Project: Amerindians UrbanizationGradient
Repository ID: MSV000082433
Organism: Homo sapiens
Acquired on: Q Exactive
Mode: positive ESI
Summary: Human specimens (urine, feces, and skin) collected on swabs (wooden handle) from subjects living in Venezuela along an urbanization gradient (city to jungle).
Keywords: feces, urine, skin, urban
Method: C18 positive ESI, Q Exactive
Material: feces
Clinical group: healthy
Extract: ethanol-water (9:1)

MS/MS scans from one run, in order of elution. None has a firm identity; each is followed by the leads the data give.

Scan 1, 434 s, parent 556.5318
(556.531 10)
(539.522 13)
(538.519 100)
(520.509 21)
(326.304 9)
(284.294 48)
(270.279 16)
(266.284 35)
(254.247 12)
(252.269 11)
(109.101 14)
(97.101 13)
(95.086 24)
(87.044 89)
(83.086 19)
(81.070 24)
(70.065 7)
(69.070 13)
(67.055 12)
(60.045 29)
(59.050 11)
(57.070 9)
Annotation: Ion C34H70NO4+, likely [M+H]+ of C34H69NO4; structure open.
Peak assignments: 556.531 = C34H70NO4+ (precursor); 538.519 = C34H68NO3+; 520.509 = C34H66NO2+; 326.304 = C20H40NO2+; 284.294 = C18H38NO+; 270.279 = C17H36NO+; 266.284 = C18H36N+; 254.247 = C16H32NO+; 252.269 = C17H34N+; 109.101 = C8H13+; 97.101 = C7H13+; 95.086 = C7H11+; 87.044 = C4H7O2+; 83.086 = C6H11+; 81.070 = C6H9+; 70.065 = C4H8N+; 69.070 = C5H9+; 67.055 = C5H7+; 60.045 = C2H6NO+; 59.050 = C3H7O+; 57.070 = C4H9+

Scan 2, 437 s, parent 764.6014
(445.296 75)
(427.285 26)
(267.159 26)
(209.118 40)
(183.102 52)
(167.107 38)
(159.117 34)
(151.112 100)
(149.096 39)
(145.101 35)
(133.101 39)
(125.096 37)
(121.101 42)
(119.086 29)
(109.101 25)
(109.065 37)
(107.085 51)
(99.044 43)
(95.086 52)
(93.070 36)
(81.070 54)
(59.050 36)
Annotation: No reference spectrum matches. Formula: undetermined. By mass alone: 159.117 C12H15+, 145.101 C11H13+, 119.086 C9H11+, 109.101 C8H13+, 107.085 C8H11+, 95.086 C7H11+, 93.070 C7H9+, 81.070 C6H9+, 59.050 C3H7O+.

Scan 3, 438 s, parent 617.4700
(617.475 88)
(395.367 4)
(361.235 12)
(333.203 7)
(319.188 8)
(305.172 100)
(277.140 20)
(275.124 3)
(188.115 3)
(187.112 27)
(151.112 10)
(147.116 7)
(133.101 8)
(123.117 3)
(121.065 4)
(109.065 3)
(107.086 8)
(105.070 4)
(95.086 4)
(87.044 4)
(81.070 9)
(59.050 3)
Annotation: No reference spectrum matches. Formula: undetermined. By mass alone: 147.116 C11H15+, 107.086 C8H11+, 81.070 C6H9+.

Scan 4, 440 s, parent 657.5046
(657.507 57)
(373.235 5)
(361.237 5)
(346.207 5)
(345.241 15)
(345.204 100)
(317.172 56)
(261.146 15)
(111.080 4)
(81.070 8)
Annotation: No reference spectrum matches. Candidate ion formulas, none certain: C36H69N2O8+ (score 0.23, explains 93%). By mass alone: 81.070 C6H9+.

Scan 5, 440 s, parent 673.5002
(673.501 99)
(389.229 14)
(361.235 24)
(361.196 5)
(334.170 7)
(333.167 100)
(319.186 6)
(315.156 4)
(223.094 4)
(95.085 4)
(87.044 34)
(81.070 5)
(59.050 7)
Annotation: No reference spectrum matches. Candidate ion formulas, none certain: C39H70NaO7+ (score 0.13, explains 98%). By mass alone: 87.044 C4H7O2+, 81.070 C6H9+, 59.050 C3H7O+.

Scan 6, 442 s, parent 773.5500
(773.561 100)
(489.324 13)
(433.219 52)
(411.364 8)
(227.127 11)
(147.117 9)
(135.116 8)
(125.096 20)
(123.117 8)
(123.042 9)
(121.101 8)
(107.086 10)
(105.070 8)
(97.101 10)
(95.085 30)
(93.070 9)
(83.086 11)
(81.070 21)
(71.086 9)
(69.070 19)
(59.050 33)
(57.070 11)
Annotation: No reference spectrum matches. Formula: undetermined. By mass alone: 147.117 C11H15+, 123.117 C9H15+, 107.086 C8H11+, 105.070 C8H9+, 97.101 C7H13+, 95.085 C7H11+, 93.070 C7H9+, 83.086 C6H11+, 81.070 C6H9+, 71.086 C5H11+, 69.070 C5H9+, 59.050 C3H7O+, 57.070 C4H9+.

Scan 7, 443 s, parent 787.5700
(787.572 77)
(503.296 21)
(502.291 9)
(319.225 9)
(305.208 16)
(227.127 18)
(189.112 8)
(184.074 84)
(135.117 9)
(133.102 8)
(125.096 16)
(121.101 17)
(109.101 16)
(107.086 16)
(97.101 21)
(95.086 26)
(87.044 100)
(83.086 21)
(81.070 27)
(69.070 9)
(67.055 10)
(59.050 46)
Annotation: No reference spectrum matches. Formula: undetermined. By mass alone: 109.101 C8H13+, 107.086 C8H11+, 97.101 C7H13+, 95.086 C7H11+, 87.044 C4H7O2+, 83.086 C6H11+, 81.070 C6H9+, 69.070 C5H9+, 67.055 C5H7+, 59.050 C3H7O+.

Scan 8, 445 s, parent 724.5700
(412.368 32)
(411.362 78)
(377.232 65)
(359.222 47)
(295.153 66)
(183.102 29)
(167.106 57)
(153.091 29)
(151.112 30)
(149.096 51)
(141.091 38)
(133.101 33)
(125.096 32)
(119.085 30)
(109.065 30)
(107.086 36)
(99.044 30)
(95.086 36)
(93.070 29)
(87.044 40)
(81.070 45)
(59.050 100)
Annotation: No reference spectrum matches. Candidate ion formulas, none certain: C42H78NO8+ (score 0.65, explains 93%). Top candidate: [M+H]+ of C42H77NO8. Assuming C42H78NO8+: peaks explained: 377.232 C22H33O5+, 359.222 C22H31O4+, 295.153 C16H23O5+, 183.102 C10H15O3+, 167.106 C10H15O2+, 153.091 C9H13O2+, 151.112 C10H15O+, 141.091 C8H13O2+, 119.085 C9H11+, 109.065 C7H9O+, 107.086 C8H11+, 99.044 C5H7O2+, 95.086 C7H11+, 93.070 C7H9+, 87.044 C4H7O2+, 81.070 C6H9+, 59.050 C3H7O+.

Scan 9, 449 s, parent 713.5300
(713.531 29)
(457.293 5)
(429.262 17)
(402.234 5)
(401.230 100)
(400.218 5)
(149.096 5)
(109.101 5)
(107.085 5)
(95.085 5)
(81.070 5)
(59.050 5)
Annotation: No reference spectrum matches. Candidate ion formulas, none certain: C39H73N2O9+ (score 0.13, explains 97%). By mass alone: 109.101 C8H13+, 107.085 C8H11+, 95.085 C7H11+, 81.070 C6H9+, 59.050 C3H7O+.

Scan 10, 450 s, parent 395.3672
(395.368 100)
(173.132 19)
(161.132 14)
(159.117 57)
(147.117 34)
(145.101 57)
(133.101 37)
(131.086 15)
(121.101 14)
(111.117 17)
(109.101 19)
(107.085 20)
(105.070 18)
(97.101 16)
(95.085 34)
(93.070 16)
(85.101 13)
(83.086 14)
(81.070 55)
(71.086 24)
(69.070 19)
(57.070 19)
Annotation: Ion C29H47+, likely [M+H-2H2O]+ of C29H50O2; structure open. Likely class: Steroids and steroid derivatives.
Peak assignments: 395.368 = C29H47+ (precursor); 173.132 = C13H17+; 161.132 = C12H17+; 159.117 = C12H15+; 147.117 = C11H15+; 145.101 = C11H13+; 131.086 = C10H11+; 111.117 = C8H15+; 109.101 = C8H13+; 107.085 = C8H11+; 105.070 = C8H9+; 97.101 = C7H13+; 95.085 = C7H11+; 93.070 = C7H9+; 85.101 = C6H13+; 83.086 = C6H11+; 81.070 = C6H9+; 71.086 = C5H11+; 69.070 = C5H9+; 57.070 = C4H9+

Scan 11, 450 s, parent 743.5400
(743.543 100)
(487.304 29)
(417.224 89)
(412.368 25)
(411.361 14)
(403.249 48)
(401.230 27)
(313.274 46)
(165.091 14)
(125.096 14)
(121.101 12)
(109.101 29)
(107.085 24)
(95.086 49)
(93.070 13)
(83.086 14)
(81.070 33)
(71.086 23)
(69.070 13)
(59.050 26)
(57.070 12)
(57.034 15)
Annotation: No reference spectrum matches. Formula: undetermined. By mass alone: 109.101 C8H13+, 107.085 C8H11+, 95.086 C7H11+, 93.070 C7H9+, 83.086 C6H11+, 81.070 C6H9+, 71.086 C5H11+, 69.070 C5H9+, 59.050 C3H7O+, 57.070 C4H9+, 57.034 C3H5O+.

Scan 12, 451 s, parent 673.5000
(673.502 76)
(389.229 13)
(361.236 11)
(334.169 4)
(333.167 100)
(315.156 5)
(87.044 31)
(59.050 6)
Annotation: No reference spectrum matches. Candidate ion formulas, none certain: C39H70NaO7+ (score 0.28, explains 97%). By mass alone: 87.044 C4H7O2+, 59.050 C3H7O+.

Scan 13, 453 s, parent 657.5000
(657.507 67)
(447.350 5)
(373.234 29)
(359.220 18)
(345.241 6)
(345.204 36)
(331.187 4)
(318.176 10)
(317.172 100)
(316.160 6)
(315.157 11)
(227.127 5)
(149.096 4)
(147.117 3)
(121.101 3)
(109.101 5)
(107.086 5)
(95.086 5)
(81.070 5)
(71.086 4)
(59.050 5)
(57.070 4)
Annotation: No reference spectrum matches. Formula: undetermined. By mass alone: 109.101 C8H13+, 107.086 C8H11+, 95.086 C7H11+, 81.070 C6H9+, 59.050 C3H7O+.

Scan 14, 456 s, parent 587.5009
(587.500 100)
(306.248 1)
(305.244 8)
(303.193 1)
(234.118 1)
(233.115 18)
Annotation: Tentative composition C36H68NaO4+. This scan alone may not settle the call.
Peak assignments: 587.500 = C36H68NaO4+ (precursor); 305.244 = C18H34NaO2+; 303.193 = C17H28NaO3+; 233.115 = C12H18NaO3+

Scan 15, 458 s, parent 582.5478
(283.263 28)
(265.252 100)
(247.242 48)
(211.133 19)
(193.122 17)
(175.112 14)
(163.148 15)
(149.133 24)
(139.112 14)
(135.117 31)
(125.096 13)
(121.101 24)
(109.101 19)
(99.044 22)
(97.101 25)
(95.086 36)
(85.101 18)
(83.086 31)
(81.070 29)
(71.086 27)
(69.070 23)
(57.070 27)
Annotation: Tentatively 7-[(Z)-icos-11-enoyl]oxyhexadecanoic acid, CCCCCCCCC=CCCCCCCCCCC(=O)OC(CCCCCCCCC)CCCCCC(=O)O or a related isomer (C36H68O4, [M+NH4]+). Likely class: Fatty Acyls.
Peak assignments: 283.263 = C18H35O2+; 265.252 = C18H33O+; 247.242 = C18H31+; 211.133 = C12H19O3+; 193.122 = C12H17O2+; 175.112 = C12H15O+; 163.148 = C12H19+; 149.133 = C11H17+; 139.112 = C9H15O+; 109.101 = C8H13+; 99.044 = C5H7O2+; 97.101 = C7H13+; 95.086 = C7H11+; 85.101 = C6H13+; 83.086 = C6H11+; 81.070 = C6H9+; 71.086 = C5H11+; 69.070 = C5H9+; 57.070 = C4H9+

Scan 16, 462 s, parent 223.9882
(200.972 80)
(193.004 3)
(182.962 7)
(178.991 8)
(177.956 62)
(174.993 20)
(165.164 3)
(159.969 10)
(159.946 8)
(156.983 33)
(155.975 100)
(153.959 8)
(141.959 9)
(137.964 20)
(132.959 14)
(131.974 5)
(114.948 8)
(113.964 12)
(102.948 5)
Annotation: Reads as inorganic or metal-containing ion.

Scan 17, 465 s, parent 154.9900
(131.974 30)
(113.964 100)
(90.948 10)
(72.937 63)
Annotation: Reads as inorganic or metal-containing ion.

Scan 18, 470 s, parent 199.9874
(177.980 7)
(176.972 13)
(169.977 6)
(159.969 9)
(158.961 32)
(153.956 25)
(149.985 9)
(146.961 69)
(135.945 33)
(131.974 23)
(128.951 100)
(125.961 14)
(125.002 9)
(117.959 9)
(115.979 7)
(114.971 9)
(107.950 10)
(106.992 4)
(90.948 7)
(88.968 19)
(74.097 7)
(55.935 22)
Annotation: Reads as inorganic or metal-containing ion.

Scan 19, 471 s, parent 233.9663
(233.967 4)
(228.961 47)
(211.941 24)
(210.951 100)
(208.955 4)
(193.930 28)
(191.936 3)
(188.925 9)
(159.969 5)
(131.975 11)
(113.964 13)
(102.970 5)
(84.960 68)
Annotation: Reads as inorganic or metal-containing ion.

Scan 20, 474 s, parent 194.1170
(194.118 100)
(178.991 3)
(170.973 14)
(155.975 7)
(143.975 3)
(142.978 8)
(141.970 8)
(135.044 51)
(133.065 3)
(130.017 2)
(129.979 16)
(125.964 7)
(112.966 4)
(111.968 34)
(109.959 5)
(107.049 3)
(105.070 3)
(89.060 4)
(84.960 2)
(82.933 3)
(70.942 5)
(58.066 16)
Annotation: Composition C11H16NO2+; not identified further. This scan alone may not settle the call.

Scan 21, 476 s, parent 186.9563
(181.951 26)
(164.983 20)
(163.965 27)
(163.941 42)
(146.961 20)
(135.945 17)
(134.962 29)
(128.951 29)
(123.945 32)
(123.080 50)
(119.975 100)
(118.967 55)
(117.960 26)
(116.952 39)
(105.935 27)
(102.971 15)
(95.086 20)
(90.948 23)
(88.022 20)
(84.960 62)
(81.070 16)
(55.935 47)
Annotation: Reads as inorganic or metal-containing ion.

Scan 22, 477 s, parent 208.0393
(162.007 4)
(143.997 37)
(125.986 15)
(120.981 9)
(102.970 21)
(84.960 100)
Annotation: Probably not a sample metabolite as such: calcium adduct ion, CaC7H10N3O2+.
